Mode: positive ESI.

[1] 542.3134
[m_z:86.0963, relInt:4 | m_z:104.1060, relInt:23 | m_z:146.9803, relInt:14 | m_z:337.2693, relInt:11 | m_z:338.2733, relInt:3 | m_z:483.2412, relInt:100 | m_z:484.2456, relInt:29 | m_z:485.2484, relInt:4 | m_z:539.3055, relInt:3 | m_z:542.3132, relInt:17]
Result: Neutral losses: C3H9N to 483.2412. Low-mass fragments fit 104.1060 C5H14NO+. Possible markers: 104.1060 (choline). Eluted at 410 s.

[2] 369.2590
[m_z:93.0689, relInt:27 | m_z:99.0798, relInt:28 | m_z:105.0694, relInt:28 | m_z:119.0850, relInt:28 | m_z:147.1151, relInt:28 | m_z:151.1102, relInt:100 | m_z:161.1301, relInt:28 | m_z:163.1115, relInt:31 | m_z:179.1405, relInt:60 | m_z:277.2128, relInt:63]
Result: Low-mass fragments fit 119.0850 C9H11+, 105.0694 C8H9+. Eluted at 411 s.

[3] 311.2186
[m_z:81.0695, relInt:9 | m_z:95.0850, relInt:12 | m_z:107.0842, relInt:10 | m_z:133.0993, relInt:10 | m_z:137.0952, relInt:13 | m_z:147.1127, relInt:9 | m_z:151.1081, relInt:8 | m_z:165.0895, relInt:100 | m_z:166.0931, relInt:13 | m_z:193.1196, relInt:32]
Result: Low-mass fragments fit 147.1127 C6H15N2O2+, 95.0850 C7H11+, 81.0695 C6H9+. Eluted at 417 s.

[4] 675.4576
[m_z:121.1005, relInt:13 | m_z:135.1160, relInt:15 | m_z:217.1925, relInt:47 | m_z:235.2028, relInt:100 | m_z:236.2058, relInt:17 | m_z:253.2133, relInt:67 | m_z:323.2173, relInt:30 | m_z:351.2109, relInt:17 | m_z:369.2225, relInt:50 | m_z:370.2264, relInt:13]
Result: Low-mass fragments fit 135.1160 C10H15+, 121.1005 C9H13+. Eluted at 421 s.

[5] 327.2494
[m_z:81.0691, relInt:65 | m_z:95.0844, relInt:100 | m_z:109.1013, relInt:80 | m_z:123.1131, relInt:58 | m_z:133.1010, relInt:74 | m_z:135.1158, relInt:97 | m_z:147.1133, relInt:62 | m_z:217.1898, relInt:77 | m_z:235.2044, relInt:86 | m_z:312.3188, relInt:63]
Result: [M+H]+ of C20H32F2O; best candidate, uncertain: 3,3-Difluoro-17-methyl-5alpha-androstan-17beta-ol, CC12CCC(F)(F)CC1CCC1C2CCC2(C)C1CCC2(C)O. Eluted at 426 s.

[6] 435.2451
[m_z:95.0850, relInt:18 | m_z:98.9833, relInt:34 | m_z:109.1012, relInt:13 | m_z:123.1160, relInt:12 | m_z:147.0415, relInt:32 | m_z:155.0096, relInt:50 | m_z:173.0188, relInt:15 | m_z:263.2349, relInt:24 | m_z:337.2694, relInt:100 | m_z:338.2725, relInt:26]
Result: Neutral losses: H3PO4 to 337.2694. Low-mass fragments fit 123.1160 C9H15+, 109.1012 C8H13+, 95.0850 C7H11+. Eluted at 429 s.

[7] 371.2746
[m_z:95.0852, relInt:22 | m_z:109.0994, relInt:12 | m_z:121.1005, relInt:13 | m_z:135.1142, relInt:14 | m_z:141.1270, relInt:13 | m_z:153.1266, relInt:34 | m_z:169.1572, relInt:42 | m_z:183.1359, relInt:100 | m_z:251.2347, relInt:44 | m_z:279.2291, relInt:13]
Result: Low-mass fragments fit 121.1005 C9H13+, 95.0852 C7H11+. Eluted at 431 s.

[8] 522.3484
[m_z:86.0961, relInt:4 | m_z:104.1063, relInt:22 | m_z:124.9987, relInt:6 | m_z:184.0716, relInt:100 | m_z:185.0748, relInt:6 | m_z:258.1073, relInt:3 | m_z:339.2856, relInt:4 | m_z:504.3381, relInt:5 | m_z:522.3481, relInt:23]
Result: Low-mass fragments fit 104.1063 C5H14NO+. Possible markers: 104.1063 (choline). Eluted at 432 s.

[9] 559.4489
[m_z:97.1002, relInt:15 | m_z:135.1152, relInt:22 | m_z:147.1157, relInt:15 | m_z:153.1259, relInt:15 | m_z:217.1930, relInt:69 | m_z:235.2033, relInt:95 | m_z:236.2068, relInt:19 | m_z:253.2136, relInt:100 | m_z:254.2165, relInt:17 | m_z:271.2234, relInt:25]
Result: Low-mass fragments fit 97.1002 C7H13+. Eluted at 434 s.

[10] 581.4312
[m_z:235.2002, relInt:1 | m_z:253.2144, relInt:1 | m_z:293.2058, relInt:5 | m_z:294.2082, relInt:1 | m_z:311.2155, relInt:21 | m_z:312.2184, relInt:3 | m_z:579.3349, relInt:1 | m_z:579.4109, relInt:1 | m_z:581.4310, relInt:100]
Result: Ranked ion formulas (unconfirmed): C29H62N2O7P+ 0.10. Eluted at 435 s.

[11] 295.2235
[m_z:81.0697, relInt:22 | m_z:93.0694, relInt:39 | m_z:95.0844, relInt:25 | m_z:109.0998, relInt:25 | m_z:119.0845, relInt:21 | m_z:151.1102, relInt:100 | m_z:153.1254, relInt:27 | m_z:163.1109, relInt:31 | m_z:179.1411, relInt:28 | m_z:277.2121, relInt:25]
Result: Neutral losses: H2O to 277.2121. Low-mass fragments fit 93.0694 C7H9+, 81.0697 C6H9+. Eluted at 435 s.

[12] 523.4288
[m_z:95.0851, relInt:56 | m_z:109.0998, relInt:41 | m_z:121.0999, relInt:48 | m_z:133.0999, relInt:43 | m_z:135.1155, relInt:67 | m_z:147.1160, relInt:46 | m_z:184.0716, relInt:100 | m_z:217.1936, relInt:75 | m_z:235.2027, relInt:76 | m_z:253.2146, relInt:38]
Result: Low-mass fragments fit 147.1160 C11H15+, 95.0851 C7H11+. Eluted at 442 s.

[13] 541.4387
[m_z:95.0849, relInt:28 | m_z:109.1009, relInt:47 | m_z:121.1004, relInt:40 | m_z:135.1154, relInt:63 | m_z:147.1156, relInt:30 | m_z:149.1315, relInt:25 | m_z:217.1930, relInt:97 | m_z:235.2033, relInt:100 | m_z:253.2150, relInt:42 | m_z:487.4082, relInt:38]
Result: Neutral losses: 3 H2O to 487.4082. Low-mass fragments fit 149.1315 C11H17+, 121.1004 C9H13+, 109.1009 C8H13+, 95.0849 C7H11+. Eluted at 442 s.

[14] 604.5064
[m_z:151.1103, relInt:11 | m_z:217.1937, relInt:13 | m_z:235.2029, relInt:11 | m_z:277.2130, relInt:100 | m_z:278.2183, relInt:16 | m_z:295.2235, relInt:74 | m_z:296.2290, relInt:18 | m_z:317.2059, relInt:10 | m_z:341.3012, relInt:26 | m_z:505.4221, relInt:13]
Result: No confident match or formula. Eluted at 443 s.

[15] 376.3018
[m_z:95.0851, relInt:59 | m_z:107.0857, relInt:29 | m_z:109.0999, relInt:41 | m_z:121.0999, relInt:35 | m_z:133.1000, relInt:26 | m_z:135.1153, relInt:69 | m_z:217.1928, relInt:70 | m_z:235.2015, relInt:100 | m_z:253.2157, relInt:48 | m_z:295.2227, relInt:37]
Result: Low-mass fragments fit 107.0857 C8H11+, 95.0851 C7H11+. Eluted at 446 s.

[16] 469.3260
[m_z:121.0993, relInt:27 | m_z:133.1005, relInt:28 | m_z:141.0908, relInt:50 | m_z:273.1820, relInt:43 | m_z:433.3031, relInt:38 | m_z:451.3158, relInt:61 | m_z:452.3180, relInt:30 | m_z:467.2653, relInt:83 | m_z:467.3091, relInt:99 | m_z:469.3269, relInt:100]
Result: Neutral losses: H2O to 451.3158, 2 H2O to 433.3031. Low-mass fragments fit 133.1005 C10H13+. Eluted at 450 s.

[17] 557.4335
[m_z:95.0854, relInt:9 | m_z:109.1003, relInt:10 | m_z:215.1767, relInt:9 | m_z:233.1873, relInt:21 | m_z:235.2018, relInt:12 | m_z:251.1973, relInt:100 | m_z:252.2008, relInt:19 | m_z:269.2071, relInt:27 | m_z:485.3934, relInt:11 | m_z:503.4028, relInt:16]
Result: Neutral losses: 3 H2O to 503.4028. Low-mass fragments fit 109.1003 C8H13+, 95.0854 C7H11+. Eluted at 452 s.

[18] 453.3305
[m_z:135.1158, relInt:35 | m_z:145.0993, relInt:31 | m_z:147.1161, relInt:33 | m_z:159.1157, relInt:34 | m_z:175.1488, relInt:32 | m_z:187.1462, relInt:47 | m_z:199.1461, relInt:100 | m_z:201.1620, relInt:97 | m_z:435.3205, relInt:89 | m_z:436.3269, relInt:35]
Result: Ranked ion formulas (unconfirmed): C23H46N2NaO5+ 0.24. Neutral losses: H2O to 435.3205. Low-mass fragments fit 147.1161 C11H15+. Eluted at 454 s.

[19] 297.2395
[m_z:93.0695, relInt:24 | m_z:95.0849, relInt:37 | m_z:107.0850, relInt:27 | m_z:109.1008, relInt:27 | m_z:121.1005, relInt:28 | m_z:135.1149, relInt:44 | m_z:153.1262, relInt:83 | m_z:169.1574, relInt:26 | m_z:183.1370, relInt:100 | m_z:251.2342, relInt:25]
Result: Neutral losses: CH2O2 to 251.2342. Low-mass fragments fit 95.0849 C7H11+, 93.0695 C7H9+. Eluted at 456 s.

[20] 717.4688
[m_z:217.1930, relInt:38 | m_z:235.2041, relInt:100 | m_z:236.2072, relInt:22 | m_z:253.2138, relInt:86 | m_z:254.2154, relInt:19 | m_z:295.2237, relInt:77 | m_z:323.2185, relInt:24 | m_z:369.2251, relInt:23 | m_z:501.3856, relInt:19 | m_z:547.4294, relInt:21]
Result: Unassigned. Eluted at 462 s.

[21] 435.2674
[m_z:83.0845, relInt:5, annotation:C6H11+ | m_z:95.0870, relInt:5 | m_z:121.0965, relInt:6, annotation:C4H13N2O2+ | m_z:133.0976, relInt:6, annotation:C5H13N2O2+ | m_z:147.1167, relInt:5, annotation:C11H15+ | m_z:163.0372, relInt:7 | m_z:187.1493, relInt:5 | m_z:319.2262, relInt:16, annotation:C20H31O3+ | m_z:375.2498, relInt:5 | m_z:435.2678, relInt:100, annotation:C24H39N2O3S+ (precursor)]
Result: Tentative composition C24H39N2O3S+. Confidence 0.50. Eluted at 470 s.

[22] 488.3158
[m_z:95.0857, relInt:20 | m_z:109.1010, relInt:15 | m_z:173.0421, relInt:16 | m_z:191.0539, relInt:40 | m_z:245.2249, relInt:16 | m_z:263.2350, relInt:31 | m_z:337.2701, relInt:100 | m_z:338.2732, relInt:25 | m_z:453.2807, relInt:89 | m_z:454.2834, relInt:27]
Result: Low-mass fragments fit 109.1010 C8H13+, 95.0857 C7H11+. Eluted at 474 s.

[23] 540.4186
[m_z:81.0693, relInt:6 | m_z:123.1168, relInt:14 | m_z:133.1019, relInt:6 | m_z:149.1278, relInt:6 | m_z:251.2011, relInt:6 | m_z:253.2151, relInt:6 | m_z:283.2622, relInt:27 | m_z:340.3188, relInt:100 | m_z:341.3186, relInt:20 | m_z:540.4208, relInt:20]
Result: Low-mass fragments fit 149.1278 C6H17N2O2+, 133.1019 C10H13+, 123.1168 C9H15+, 81.0693 C6H9+. Eluted at 475 s.

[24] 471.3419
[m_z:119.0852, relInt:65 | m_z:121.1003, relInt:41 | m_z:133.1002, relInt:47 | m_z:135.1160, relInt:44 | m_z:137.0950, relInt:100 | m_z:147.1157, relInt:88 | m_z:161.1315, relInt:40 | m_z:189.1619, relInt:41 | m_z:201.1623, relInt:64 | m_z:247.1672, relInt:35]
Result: Low-mass fragments fit 161.1315 C12H17+, 135.1160 C10H15+, 121.1003 C9H13+, 119.0852 C9H11+. Eluted at 479 s.

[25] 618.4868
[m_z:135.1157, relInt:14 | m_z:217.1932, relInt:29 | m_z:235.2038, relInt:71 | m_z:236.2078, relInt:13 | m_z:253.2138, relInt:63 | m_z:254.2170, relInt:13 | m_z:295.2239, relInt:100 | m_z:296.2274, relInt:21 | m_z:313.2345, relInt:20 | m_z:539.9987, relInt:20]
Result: No annotation. Eluted at 480 s.

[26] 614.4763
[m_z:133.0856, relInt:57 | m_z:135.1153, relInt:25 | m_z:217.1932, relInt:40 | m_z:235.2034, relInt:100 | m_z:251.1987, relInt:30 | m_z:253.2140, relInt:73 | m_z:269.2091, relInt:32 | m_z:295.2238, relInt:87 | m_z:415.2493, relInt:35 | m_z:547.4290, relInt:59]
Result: No confident match or formula. Eluted at 487 s.

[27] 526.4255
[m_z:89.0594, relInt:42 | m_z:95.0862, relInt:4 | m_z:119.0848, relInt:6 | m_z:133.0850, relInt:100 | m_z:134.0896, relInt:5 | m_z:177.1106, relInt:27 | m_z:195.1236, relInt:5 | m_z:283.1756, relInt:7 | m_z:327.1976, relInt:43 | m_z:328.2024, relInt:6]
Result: Low-mass fragments fit 119.0848 C9H11+, 89.0594 C4H9O2+. Possible markers: 89.0594 (polyethylene glycol unit). Eluted at 488 s.

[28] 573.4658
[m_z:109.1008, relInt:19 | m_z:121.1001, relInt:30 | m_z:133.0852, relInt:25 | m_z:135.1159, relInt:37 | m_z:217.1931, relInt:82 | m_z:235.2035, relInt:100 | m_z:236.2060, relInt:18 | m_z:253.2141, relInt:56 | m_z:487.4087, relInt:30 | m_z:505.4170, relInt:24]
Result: Low-mass fragments fit 135.1159 C10H15+, 109.1008 C8H13+. Eluted at 488 s.

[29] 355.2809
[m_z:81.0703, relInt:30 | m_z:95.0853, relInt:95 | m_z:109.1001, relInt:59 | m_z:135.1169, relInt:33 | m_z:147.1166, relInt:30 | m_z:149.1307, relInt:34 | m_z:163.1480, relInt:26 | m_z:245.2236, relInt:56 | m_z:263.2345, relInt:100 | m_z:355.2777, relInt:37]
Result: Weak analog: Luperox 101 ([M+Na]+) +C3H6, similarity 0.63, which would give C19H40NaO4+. Low-mass fragments fit 147.1166 C11H15+, 135.1169 C10H15+, 95.0853 C7H11+, 81.0703 C6H9+. Eluted at 489 s.

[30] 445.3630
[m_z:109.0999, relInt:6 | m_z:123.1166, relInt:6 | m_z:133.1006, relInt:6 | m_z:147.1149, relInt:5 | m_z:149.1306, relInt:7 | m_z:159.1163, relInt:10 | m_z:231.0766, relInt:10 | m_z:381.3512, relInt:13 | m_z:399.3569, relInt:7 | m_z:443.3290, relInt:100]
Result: Low-mass fragments fit 159.1163 C12H15+, 133.1006 C10H13+, 123.1166 C9H15+. Eluted at 491 s.

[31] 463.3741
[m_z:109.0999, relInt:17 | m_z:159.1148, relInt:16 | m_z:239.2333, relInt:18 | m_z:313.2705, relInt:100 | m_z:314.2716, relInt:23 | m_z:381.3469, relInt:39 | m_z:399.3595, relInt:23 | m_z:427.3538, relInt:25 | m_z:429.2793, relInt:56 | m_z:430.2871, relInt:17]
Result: Neutral losses: 2 H2O to 427.3538, CH2O2 + H2O to 399.3595. Eluted at 491 s.

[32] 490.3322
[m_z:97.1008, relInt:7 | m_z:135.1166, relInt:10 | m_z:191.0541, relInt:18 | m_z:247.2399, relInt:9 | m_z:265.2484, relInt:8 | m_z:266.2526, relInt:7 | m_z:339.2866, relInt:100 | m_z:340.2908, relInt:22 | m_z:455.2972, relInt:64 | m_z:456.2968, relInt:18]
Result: Low-mass fragments fit 135.1166 C10H15+, 97.1008 C7H13+. Eluted at 500 s.

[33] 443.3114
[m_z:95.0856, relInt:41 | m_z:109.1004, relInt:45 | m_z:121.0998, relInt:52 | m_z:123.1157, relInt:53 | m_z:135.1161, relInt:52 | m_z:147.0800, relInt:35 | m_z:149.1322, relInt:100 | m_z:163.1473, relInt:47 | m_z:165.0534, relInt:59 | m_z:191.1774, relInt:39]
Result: Low-mass fragments fit 163.1473 C12H19+, 149.1322 C11H17+, 135.1161 C10H15+, 109.1004 C8H13+, 95.0856 C7H11+. Eluted at 504 s.

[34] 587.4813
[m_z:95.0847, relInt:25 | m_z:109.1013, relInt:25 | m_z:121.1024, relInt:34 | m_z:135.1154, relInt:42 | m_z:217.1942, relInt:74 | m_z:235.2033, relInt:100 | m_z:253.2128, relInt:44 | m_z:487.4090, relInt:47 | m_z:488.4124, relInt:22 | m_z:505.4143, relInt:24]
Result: Low-mass fragments fit 109.1013 C8H13+, 95.0847 C7H11+. Eluted at 504 s.

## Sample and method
Source given for the study: food metagenome
Mass spectrometer: maXis
Study design: Untargeted metabolomics of diverse complex food samples, including condiments, sauces, spices and sweeteners, extracted with ethanol. The study is a survey of food chemistry with no designed group comparison.
Preparation in this study: Standard ethanol extraction; C18 reversed-phase UHPLC on a Bruker maXis Impact, positive-mode LC-MS/MS.
Sample metadata: method: C18 RP-UHPLC, positive mode, maXis Impact; material: sumac; extract: ethanol
Project: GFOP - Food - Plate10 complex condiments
Tags: Global FoodOmics, GFOP, food, complex, condiment, metabolome
